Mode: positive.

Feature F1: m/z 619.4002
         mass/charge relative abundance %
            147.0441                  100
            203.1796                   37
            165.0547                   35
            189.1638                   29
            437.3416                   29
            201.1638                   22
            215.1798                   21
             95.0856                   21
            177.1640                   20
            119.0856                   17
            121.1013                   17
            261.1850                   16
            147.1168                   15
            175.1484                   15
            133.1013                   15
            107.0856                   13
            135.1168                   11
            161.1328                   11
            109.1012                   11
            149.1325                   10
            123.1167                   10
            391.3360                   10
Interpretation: Tentatively 3-O-cis-Coumaroylmaslinic acid, CC1(C)CCC2(C(=O)O)CCC3(C)C(=CCC4C5(C)CC(O)C(OC(=O)C=Cc6ccc(O)cc6)C(C)(C)C5CCC43C)C2C1 or a related isomer (C39H54O6, [M+H]+). Likely class: Prenol lipids. RT 5.5 min.
Assigned peaks: 95.0856: C7H11+; 107.0856: C8H11+; 109.1012: C8H13+; 119.0856: C9H11+; 121.1013: C9H13+; 123.1167: C9H15+; 133.1013: C10H13+; 135.1168: C10H15+; 147.0441: C9H7O2+; 147.1168: C11H15+; 149.1325: C11H17+; 161.1328: C12H17+; 165.0547: C9H9O3+; 175.1484: C13H19+; 177.1640: C13H21+; 189.1638: C14H21+; 201.1638: C15H21+; 203.1796: C15H23+; 215.1798: C16H23+; 261.1850: C17H25O2+; 391.3360: C29H43+; 437.3416: C30H45O2+
Candidates for C39H54O6 [M+H]+, with the chance of each: 3-O-cis-Coumaroylmaslinic acid, CC1(C)CCC2(C(=O)O)CCC3(C)C(=CCC4C5(C)CC(O)C(OC(=O)C=Cc6ccc(O)cc6)C(C)(C)C5CCC43C)C2C1 (0.17); CC1CCC2(C(=O)O)CCC3(C)C(=CCC4C5(C)CC(O)C(OC(=O)C=Cc6ccc(O)cc6)C(C)(C)C5CCC43C)C2C1C (0.09); other (0.74)

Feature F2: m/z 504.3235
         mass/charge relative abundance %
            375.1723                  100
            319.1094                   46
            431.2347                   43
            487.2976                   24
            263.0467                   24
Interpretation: Tentatively CC(C)(C)c1cc2c(c(C(C)(C)C)c1)OP(=O)(O)Oc1c(cc(C(C)(C)C)cc1C(C)(C)C)C2 (C29H43O4P, [M+NH4]+). RT 5.6 min.
Assigned peaks: 263.0467: C13H12O4P+; 319.1094: C17H20O4P+; 375.1723: C21H28O4P+; 431.2347: C25H36O4P+; 487.2976: C29H44O4P+
Candidates for C29H43O4P [M+NH4]+, with the chance of each: CC(C)(C)c1cc2c(c(C(C)(C)C)c1)OP(=O)(O)Oc1c(cc(C(C)(C)C)cc1C(C)(C)C)C2 (0.63); other (0.37)

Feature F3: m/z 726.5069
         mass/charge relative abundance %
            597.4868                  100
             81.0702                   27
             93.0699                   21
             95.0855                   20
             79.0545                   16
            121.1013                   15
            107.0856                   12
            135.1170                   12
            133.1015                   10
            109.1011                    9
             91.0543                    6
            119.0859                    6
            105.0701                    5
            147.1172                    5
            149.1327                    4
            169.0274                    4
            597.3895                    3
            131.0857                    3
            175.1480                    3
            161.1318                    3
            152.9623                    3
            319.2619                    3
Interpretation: The ion is C40H73NO8P+. RT 6.0 min.
Assigned peaks: 79.0545: C6H7+; 81.0702: C6H9+; 91.0543: C7H7+; 93.0699: C7H9+; 95.0855: C7H11+; 105.0701: C8H9+; 107.0856: C8H11+; 109.1011: C8H13+; 119.0859: C9H11+; 121.1013: C9H13+; 133.1015: C10H13+; 135.1170: C10H15+; 147.1172: C11H15+

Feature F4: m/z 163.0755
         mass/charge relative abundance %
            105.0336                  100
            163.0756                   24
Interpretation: C10H11O2+; most likely C10H10O2 as [M+H]+. No structure assigned. RT 5.3 min.
Assigned peaks: 105.0336: C7H5O+; 163.0756: precursor
Candidates for C10H10O2 [M+H]+, with the chance of each: Allyl benzoate, C=CCOC(=O)c1ccccc1 (0.31); Benzoylacetone, CC(=O)CC(=O)c1ccccc1 (0.09); other (0.60)

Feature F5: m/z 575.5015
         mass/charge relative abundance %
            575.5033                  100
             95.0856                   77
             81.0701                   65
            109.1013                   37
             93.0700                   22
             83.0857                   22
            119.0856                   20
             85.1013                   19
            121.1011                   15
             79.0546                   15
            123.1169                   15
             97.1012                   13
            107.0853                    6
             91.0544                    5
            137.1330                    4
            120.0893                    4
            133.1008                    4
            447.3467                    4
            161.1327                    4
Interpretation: C37H67O4+; most likely C37H68O5 as [M+H-H2O]+. No structure assigned. Likely class: Glycerolipids. RT 5.5 min.
Assigned peaks: 79.0546: C6H7+; 81.0701: C6H9+; 83.0857: C6H11+; 85.1013: C6H13+; 91.0544: C7H7+; 93.0700: C7H9+; 95.0856: C7H11+; 97.1012: C7H13+; 107.0853: C8H11+; 109.1013: C8H13+; 119.0856: C9H11+; 121.1011: C9H13+; 123.1169: C9H15+; 133.1008: C10H13+; 137.1330: C10H17+; 161.1327: C12H17+; 447.3467: C28H47O4+; 575.5033: precursor

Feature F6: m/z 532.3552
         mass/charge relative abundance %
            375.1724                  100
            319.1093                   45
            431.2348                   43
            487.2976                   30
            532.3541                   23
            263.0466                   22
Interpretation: Losses from the precursor: C2H7N to 487.2976. Candidate ion formulas, none certain: C31H51NO4P+ (score 0.61, explains 95%). If right, neutral C31H50NO4P, [M+H]+. Under C31H51NO4P+: fragment formulas: 487.2976 C29H44O4P+, 431.2348 C25H36O4P+, 375.1724 C21H28O4P+, 319.1093 C17H20O4P+, 263.0466 C13H12O4P+. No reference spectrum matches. RT 5.6 min.

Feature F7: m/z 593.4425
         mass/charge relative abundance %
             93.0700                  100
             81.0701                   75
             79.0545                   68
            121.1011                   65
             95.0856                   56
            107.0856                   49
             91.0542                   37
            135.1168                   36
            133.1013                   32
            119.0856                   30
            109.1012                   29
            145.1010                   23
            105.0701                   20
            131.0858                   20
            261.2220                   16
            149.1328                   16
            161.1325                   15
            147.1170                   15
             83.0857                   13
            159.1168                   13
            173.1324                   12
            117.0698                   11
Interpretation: Candidate ion formulas, none certain: C35H61O7+ (score 0.85, explains 100%). If right, neutral C35H60O7, [M+H]+. Under C35H61O7+: assigned ions: 261.2220 C18H29O+, 173.1324 C13H17+, 161.1325 C12H17+, 159.1168 C12H15+, 149.1328 C11H17+, 147.1170 C11H15+, 145.1010 C11H13+, 135.1168 C10H15+, 133.1013 C10H13+, 131.0858 C10H11+, 121.1011 C9H13+, 119.0856 C9H11+, 117.0698 C9H9+, 109.1012 C8H13+, 107.0856 C8H11+, 105.0701 C8H9+, 95.0856 C7H11+, 93.0700 C7H9+, 91.0542 C7H7+, 83.0857 C6H11+, 81.0701 C6H9+, 79.0545 C6H7+. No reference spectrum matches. RT 5.5 min.

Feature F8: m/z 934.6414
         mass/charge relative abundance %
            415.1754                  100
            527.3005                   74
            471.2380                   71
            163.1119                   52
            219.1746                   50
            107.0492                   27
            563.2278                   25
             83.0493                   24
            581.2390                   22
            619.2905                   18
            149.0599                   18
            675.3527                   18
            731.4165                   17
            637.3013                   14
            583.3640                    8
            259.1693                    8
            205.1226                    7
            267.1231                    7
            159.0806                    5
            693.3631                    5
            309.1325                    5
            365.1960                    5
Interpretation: [M+NH4]+ of C56H84O10, probably CC(C)(C)c1cc(CCC(=O)OCC(CO)(COC(=O)CCc2cc(C(C)(C)C)c(O)c(C(C)(C)C)c2)COC(=O)CCc2cc(C(C)(C)C)c(O)c(C(C)(C)C)c2)cc(C(C)(C)C)c1O. RT 6.0 min.
Assigned peaks: 83.0493: C5H7O+; 107.0492: C7H7O+ hydroxybenzyl; 149.0599: C9H9O2+; 159.0806: C11H11O+; 163.1119: C11H15O+; 205.1226: C13H17O2+; 219.1746: C15H23O+ (piece *Cc1cc(C(C)(C)C)c(O)c(C(C)(C)C)c1); 259.1693: C17H23O2+; 267.1231: C14H19O5+; 309.1325: C16H21O6+; 365.1960: C20H29O6+; 415.1754: C23H27O7+; 471.2380: C27H35O7+; 527.3005: C31H43O7+; 581.2390: C32H37O10+; 583.3640: C35H51O7+; 637.3013: C36H45O10+; 693.3631: C40H53O10+
Candidates for C56H84O10 [M+NH4]+, with the chance of each: CC(C)(C)c1cc(CCC(=O)OCC(CO)(COC(=O)CCc2cc(C(C)(C)C)c(O)c(C(C)(C)C)c2)COC(=O)CCc2cc(C(C)(C)C)c(O)c(C(C)(C)C)c2)cc(C(C)(C)C)c1O (0.75); other (0.25)

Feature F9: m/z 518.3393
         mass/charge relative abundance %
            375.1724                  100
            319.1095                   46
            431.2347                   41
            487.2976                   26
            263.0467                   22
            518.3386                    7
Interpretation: Losses from the precursor: CH5N to 487.2976. Candidate ion formulas, none certain: C30H49NO4P+ (score 0.27, explains 100%). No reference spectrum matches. RT 5.6 min.

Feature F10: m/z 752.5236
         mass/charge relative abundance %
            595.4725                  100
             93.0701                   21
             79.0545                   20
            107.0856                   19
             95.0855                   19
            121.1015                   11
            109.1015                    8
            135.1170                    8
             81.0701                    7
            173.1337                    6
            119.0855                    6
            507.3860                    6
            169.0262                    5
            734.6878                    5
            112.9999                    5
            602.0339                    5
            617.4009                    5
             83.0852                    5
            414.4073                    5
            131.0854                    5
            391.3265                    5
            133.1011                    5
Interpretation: Tentatively CCC=CCC=CCC=CCC=CCCCCC(=O)OC(COC(=O)CCCCCCCC=CCC=CCCCCCC)COP(=O)(O)OCC or a related isomer (C42H71O8P, [M+NH4]+). RT 6.0 min.
Assigned peaks: 79.0545: C6H7+; 81.0701: C6H9+; 83.0852: C6H11+; 93.0701: C7H9+; 95.0855: C7H11+; 107.0856: C8H11+; 109.1015: C8H13+; 112.9999: CH6O4P+; 119.0855: C9H11+; 121.1015: C9H13+; 131.0854: C10H11+; 133.1011: C10H13+; 135.1170: C10H15+; 169.0262: C4H10O5P+

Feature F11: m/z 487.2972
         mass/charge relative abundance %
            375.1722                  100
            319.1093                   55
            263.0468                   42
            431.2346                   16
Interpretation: Tentatively CC(C)(C)c1cc2c(c(C(C)(C)C)c1)OP(=O)(O)Oc1c(cc(C(C)(C)C)cc1C(C)(C)C)C2 (C29H43O4P, [M+H]+). Likely class: Organic phosphoric acids and derivatives. RT 5.5 min.
Assigned peaks: 263.0468: C13H12O4P+; 319.1093: C17H20O4P+; 375.1722: C21H28O4P+; 431.2346: C25H36O4P+
Candidates for C29H43O4P [M+H]+, with the chance of each: CC(C)(C)c1cc2c(c(C(C)(C)C)c1)OP(=O)(O)Oc1c(cc(C(C)(C)C)cc1C(C)(C)C)C2 (0.54); CC(C)(C)c1ccc2c(C(C)(C)C)c1Cc1c(C(C)(C)C)ccc(c1C(C)(C)C)OP(=O)(O)O2 (0.04); COP1(=O)Oc2c(cc(C(C)(C)C)cc2C(C)(C)C)-c2cc(C(C)(C)C)cc(C(C)(C)C)c2O1 (0.04); CC(C)(C)c1cc2c(c(C(C)(C)C)c1)Cc1c(cc(C(C)(C)C)cc1C(C)(C)C)OP(=O)(O)O2 (0.04); other (0.34)

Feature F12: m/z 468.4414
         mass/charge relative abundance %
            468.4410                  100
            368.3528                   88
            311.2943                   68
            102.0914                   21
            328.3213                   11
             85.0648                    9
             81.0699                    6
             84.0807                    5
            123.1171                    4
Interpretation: [M+H]+ of C29H57NO3; probably CCCCCCCCCCCCCCCCCC(=O)OCCN1C(C)(C)CC(O)CC1(C)C or a near isomer. RT 5.4 min.
Assigned peaks: 81.0699: C6H9+; 84.0807: C5H10N+; 85.0648: C5H9O+; 102.0914: C5H12NO+; 123.1171: C9H15+; 311.2943: C20H39O2+; 328.3213: C20H42NO2+; 368.3528: C23H46NO2+; 468.4410: precursor
Candidates for C29H57NO3 [M+H]+, with the chance of each: CCCCCCCCCCCCCCCCCC(=O)OCCN1C(C)(C)CC(O)CC1(C)C (0.71); other (0.29)

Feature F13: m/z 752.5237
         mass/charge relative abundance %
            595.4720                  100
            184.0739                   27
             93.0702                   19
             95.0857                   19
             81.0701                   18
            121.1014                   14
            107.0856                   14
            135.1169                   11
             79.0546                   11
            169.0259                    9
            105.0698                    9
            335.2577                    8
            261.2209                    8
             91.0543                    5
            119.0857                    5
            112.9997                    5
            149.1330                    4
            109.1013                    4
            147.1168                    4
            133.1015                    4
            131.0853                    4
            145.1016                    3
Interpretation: The ion is C42H75NO8P+. RT 5.6 min.
Assigned peaks: 79.0546: C6H7+; 81.0701: C6H9+; 91.0543: C7H7+; 93.0702: C7H9+; 95.0857: C7H11+; 105.0698: C8H9+; 107.0856: C8H11+; 112.9997: CH6O4P+; 119.0857: C9H11+; 121.1014: C9H13+; 135.1169: C10H15+; 149.1330: C11H17+; 169.0259: C4H10O5P+; 184.0739: C5H15NO4P+; 261.2209: C18H29O+; 335.2577: C21H35O3+
Candidates for C42H71O8P [M+NH4]+, with the chance of each: CCC=CCC=CCC=CCCCCCCCC(=O)OCC(COP(=O)(O)OCCC)OC(=O)CCCCCCCC=CCC=CCC=CCC (0.30); other (0.70)

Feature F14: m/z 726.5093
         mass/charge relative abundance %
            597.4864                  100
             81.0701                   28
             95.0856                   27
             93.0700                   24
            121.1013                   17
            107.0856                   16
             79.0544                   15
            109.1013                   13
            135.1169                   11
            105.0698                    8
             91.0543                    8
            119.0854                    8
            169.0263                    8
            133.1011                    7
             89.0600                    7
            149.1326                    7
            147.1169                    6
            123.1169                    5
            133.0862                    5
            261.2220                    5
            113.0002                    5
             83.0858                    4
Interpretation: The ion is C40H73NO8P+. Likely class: Glycerophospholipids. RT 5.4 min.
Assigned peaks: 79.0544: C6H7+; 81.0701: C6H9+; 83.0858: C6H11+; 91.0543: C7H7+; 93.0700: C7H9+; 95.0856: C7H11+; 105.0698: C8H9+; 107.0856: C8H11+; 109.1013: C8H13+; 113.0002: CH6O4P+; 119.0854: C9H11+; 121.1013: C9H13+; 123.1169: C9H15+; 133.1011: C10H13+; 135.1169: C10H15+; 147.1169: C11H15+; 149.1326: C11H17+; 169.0263: C4H10O5P+; 261.2220: C18H29O+

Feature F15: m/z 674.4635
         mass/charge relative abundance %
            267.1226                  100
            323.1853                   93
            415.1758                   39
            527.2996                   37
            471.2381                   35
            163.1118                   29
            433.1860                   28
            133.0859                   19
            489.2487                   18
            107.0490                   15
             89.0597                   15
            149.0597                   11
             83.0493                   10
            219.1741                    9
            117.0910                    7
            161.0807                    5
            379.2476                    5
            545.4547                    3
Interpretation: [M+NH4]+ of C39H60O8, probably CC(C)(C)c1cc(CCC(=O)OCC(CO)(CO)COC(=O)CCc2cc(C(C)(C)C)c(O)c(C(C)(C)C)c2)cc(C(C)(C)C)c1O. Likely class: Benzene and substituted derivatives. RT 5.6 min.
Assigned peaks: 83.0493: C5H7O+; 107.0490: C7H7O+ hydroxybenzyl; 117.0910: C6H13O2+; 149.0597: C9H9O2+; 161.0807: C7H13O4+; 163.1118: C11H15O+; 219.1741: C15H23O+ (piece *Cc1cc(C(C)(C)C)c(O)c(C(C)(C)C)c1); 267.1226: C14H19O5+; 323.1853: C18H27O5+; 379.2476: C22H35O5+; 433.1860: C23H29O8+; 489.2487: C27H37O8+
Candidates for C39H60O8 [M+NH4]+, with the chance of each: CC(C)(C)c1cc(CCC(=O)OCC(CO)(CO)COC(=O)CCc2cc(C(C)(C)C)c(O)c(C(C)(C)C)c2)cc(C(C)(C)C)c1O (0.76); other (0.24)

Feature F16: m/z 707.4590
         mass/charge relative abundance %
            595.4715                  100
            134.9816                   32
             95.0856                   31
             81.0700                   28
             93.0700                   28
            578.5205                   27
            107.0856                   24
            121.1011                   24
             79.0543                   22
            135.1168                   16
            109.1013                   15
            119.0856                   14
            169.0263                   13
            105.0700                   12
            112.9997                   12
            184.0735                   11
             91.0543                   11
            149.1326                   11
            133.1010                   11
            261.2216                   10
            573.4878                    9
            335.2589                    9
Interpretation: C38H69NaO8P+; most likely C38H69O8P as [M+Na]+. No structure assigned. Likely class: Glycerophospholipids. RT 5.4 min.
Assigned peaks: 79.0543: C6H7+; 81.0700: C6H9+; 91.0543: C7H7+; 93.0700: C7H9+; 95.0856: C7H11+; 105.0700: C8H9+; 107.0856: C8H11+; 109.1013: C8H13+; 119.0856: C9H11+; 121.1011: C9H13+; 133.1010: C10H13+; 134.9816: CH5NaO4P+; 135.1168: C10H15+; 149.1326: C11H17+; 184.0735: C9H12O4+•; 261.2216: C18H29O+; 335.2589: C21H35O3+
Candidates for C38H69O8P [M+Na]+, with the chance of each: CCC=CCC=CCC=CCCCCCCCC(=O)OC(COC(=O)CCCCCCCCCCCCCCC)COP(=O)(O)OC (0.30); CCC=CCC=CCC=CCCCCCCCC(=O)OCC(COP(=O)(O)OC)OC(=O)CCCCCCCCCCCCCCC (in silico) (0.04); CCCCC=CCC=CCCCCCCCC(=O)OC(COC(=O)CCCCCCCC=CCCCCCCC)COP(=O)(O)OC (0.03); other (0.63)

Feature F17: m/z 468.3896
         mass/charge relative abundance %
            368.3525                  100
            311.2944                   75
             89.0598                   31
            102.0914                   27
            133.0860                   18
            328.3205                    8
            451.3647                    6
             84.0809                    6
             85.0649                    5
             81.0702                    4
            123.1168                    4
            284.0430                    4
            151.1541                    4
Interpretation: The ion is C24H54NO7+. Likely class: Organooxygen compounds. This scan alone may not settle the call. RT 5.5 min.
Assigned peaks: 81.0702: C6H9+; 85.0649: C5H9O+; 123.1168: C9H15+; 368.3525: C23H46NO2+; 451.3647: C24H51O7+

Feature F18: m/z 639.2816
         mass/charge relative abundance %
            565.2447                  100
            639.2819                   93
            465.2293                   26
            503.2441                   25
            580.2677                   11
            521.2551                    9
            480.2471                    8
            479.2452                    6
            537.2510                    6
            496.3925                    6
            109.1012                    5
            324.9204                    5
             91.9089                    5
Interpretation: Ion formula probably C36H39N4O7+. RT 5.8 min.
Assigned peaks: 109.1012: C8H13+; 479.2452: C30H31N4O2+; 537.2510: C32H33N4O4+; 565.2447: C33H33N4O5+; 639.2819: precursor

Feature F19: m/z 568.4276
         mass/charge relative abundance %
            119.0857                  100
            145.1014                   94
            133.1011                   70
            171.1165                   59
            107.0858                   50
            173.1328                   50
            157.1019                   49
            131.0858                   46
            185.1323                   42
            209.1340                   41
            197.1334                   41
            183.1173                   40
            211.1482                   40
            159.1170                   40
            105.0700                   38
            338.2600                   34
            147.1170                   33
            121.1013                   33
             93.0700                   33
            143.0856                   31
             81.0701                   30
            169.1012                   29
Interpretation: Small ions: 173.1328 C13H17+, 171.1165 C13H15+, 169.1012 C13H13+, 159.1170 C12H15+, 157.1019 C12H13+, 147.1170 C11H15+, 145.1014 C11H13+, 143.0856 C11H11+, 133.1011 C10H13+, 131.0858 C10H11+, 121.1013 C9H13+, 119.0857 C9H11+, 107.0858 C8H11+, 105.0700 C8H9+, 93.0700 C7H9+, 81.0701 C6H9+. Candidate ion formulas, none certain: C38H54N3O+ (score 0.11, explains 95%). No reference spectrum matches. RT 6.0 min.

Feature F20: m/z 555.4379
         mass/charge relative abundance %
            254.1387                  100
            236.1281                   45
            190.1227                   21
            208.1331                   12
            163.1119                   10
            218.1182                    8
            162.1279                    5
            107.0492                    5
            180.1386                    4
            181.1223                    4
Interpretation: Ion formula probably C31H59N2O6+. RT 5.9 min.
Assigned peaks: 107.0492: C7H7O+; 162.1279: C11H16N+; 163.1119: C11H15O+; 180.1386: C11H18NO+; 190.1227: C12H16NO+; 208.1331: C12H18NO2+; 218.1182: C13H16NO2+; 236.1281: C13H18NO3+; 254.1387: C13H20NO4+

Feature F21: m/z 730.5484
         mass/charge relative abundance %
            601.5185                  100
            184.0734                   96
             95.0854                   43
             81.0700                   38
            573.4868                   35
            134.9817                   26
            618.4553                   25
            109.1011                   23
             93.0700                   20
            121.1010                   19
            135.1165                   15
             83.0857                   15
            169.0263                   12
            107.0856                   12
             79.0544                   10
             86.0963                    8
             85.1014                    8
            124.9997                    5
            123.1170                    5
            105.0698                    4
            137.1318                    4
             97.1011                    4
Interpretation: Small ions: 135.1165 C10H15+, 121.1010 C9H13+, 109.1011 C8H13+, 107.0856 C8H11+, 95.0854 C7H11+, 93.0700 C7H9+, 86.0963 C5H12N+, 85.1014 C6H13+, 83.0857 C6H11+, 81.0700 C6H9+, 79.0544 C6H7+. No confident formula. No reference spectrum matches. RT 5.6 min.

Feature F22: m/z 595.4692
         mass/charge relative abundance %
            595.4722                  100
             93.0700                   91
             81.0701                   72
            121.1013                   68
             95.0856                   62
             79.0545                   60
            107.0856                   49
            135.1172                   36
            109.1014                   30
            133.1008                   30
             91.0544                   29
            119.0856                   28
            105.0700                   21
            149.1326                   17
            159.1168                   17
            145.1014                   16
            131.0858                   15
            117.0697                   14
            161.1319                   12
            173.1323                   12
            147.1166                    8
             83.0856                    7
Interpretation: Ion formula probably C39H63O4+. RT 5.5 min.
Assigned peaks: 79.0545: C6H7+; 81.0701: C6H9+; 83.0856: C6H11+; 91.0544: C7H7+; 93.0700: C7H9+; 95.0856: C7H11+; 105.0700: C8H9+; 107.0856: C8H11+; 109.1014: C8H13+; 117.0697: C9H9+; 119.0856: C9H11+; 121.1013: C9H13+; 131.0858: C10H11+; 133.1008: C10H13+; 135.1172: C10H15+; 145.1014: C11H13+; 147.1166: C11H15+; 149.1326: C11H17+; 159.1168: C12H15+; 161.1319: C12H17+; 173.1323: C13H17+; 595.4722: precursor

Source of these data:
Sample origin: Cucumis melo
Mass spectrometer: Q Exactive
Treatment: Pseudomonas 1606 and 3610 together
Material: root
Title: bacterized plants
